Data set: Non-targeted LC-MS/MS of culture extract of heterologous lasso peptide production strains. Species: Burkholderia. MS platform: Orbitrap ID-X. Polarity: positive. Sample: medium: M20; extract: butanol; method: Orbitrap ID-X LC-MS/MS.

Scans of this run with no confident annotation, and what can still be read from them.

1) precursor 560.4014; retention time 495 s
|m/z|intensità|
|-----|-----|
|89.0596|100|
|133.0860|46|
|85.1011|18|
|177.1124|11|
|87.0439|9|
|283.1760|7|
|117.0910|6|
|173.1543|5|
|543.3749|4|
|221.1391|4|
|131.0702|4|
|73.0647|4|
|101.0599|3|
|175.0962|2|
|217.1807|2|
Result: [M+NH4]+ of C26H54O11; best candidate, uncertain: CCCCCCOCCOCCOCCOCCOCCOCCOCCOCCOCCOCCO. Class: Organooxygen compounds.
Structure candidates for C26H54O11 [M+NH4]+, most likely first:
52% CCCCCCOCCOCCOCCOCCOCCOCCOCCOCCOCCOCCO
3% CCC(C)CCOCCOCCOCCOCCOCCOCCOCCOCCOCCOCCO (in silico)
45% something else
Peak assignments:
85.1011 = C6H13+
87.0439 = C4H7O2+
89.0596 = C4H9O2+
117.0910 = C6H13O2+
133.0860 = C6H13O3+
173.1543 = C10H21O2+
177.1124 = C8H17O4+
221.1391 = C10H21O5+
283.1760 = C12H27O7+
543.3749 = C26H55O11+

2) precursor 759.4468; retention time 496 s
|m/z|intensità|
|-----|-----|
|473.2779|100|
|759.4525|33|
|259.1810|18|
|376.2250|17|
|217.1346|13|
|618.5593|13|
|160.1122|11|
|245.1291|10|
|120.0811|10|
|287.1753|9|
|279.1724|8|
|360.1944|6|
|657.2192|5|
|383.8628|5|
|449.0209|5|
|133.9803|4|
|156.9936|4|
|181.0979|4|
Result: Best ion formula, uncertain: C40H60N6NaO7+. This ion alone may not settle the call.
Peak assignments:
120.0811 = C8H10N+
160.1122 = C11H14N+
217.1346 = C13H17N2O+
259.1810 = C16H23N2O+
279.1724 = C18H24NaO+
287.1753 = C17H23N2O2+

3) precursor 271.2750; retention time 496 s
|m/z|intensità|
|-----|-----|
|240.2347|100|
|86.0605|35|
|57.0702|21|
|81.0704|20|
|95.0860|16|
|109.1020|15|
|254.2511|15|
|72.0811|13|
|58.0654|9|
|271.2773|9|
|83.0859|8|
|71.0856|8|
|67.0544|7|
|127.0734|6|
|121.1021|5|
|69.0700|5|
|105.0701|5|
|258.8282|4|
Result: C16H35N2O+; most likely C16H34N2O as [M+H]+. No structure assigned.
Structure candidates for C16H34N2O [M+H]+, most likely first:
15% N-[3-(methylamino)propyl]dodecanamide, CCCCCCCCCCCC(=O)NCCCNC
7% N-(3-aminopropyl)-N-methyldodecanamide, CCCCCCCCCCCC(=O)N(C)CCCN
78% something else
Peak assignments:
57.0702 = C4H9+
58.0654 = C3H8N+
67.0544 = C5H7+
69.0700 = C5H9+
71.0856 = C5H11+
72.0811 = C4H10N+
81.0704 = C6H9+
83.0859 = C6H11+
86.0605 = C4H8NO+
95.0860 = C7H11+
105.0701 = C8H9+
109.1020 = C8H13+
121.1021 = C9H13+
271.2773 = C16H35N2O+ (precursor)

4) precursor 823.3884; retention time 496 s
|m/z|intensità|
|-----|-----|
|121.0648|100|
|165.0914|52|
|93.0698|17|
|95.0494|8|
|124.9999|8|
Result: Fragments with one fitting formula: 121.0648 C8H9O+, 95.0494 C6H7O+, 93.0698 C7H9+.

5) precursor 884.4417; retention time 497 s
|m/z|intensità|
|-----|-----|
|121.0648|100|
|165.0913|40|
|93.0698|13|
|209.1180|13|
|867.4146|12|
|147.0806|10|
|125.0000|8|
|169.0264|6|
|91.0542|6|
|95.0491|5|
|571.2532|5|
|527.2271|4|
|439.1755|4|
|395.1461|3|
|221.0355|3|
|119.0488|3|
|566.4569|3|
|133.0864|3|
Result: Neutral losses: NH3 to 867.4146. Fragments with one fitting formula: 121.0648 C8H9O+, 95.0491 C6H7O+, 93.0698 C7H9+, 91.0542 C7H7+.

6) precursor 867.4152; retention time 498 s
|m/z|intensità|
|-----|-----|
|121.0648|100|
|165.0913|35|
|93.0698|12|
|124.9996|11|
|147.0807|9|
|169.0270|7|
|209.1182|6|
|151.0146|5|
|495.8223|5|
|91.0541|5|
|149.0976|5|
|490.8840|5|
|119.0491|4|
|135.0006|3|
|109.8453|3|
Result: Fragments with one fitting formula: 121.0648 C8H9O+, 93.0698 C7H9+.

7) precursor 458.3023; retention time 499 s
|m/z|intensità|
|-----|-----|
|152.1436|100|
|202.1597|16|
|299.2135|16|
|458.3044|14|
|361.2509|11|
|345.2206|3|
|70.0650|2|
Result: C26H40N3O4+; most likely C26H39N3O4 as [M+H]+. No structure assigned. Class: Carboxylic acids and derivatives.
Peak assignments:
152.1436 = C10H18N+
202.1597 = C14H20N+
361.2509 = C24H31N3+•
458.3044 = C26H40N3O4+ (precursor)

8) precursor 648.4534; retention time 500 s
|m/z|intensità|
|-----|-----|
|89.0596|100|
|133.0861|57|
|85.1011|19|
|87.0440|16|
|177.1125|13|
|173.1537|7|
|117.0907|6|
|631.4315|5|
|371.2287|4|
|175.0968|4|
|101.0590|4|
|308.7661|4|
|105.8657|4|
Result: [M+NH4]+ of C30H62O13; best candidate, uncertain: CCCCCCOCCOCCOCCOCCOCCOCCOCCOCCOCCOCCOCCOCCO. Class: Organooxygen compounds.
Structure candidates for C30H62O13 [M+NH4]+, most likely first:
52% CCCCCCOCCOCCOCCOCCOCCOCCOCCOCCOCCOCCOCCOCCO
3% CCC(C)CCOCCOCCOCCOCCOCCOCCOCCOCCOCCOCCOCCOCCO (in silico)
45% something else
Peak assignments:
85.1011 = C6H13+
87.0440 = C4H7O2+
89.0596 = C4H9O2+
117.0907 = C6H13O2+
133.0861 = C6H13O3+
173.1537 = C10H21O2+
175.0968 = C8H15O4+
177.1125 = C8H17O4+
371.2287 = C16H35O9+
